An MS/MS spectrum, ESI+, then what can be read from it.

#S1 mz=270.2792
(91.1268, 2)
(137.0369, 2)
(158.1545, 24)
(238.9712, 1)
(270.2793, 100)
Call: Ion C17H36NO+, likely [M+H]+ of C17H35NO; structure open. Estimated probability 0.73. It comes off at 674 s.
Fragment ions: m/z 158.1545 C9H20NO+ | m/z 270.2793 precursor

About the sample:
MS platform: Q-Exactive
Study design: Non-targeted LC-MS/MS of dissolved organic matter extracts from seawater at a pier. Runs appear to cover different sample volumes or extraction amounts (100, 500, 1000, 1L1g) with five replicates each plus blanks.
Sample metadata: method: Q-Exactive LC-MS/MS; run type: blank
Title: DOM Scripps Pier - 02162016
Accession: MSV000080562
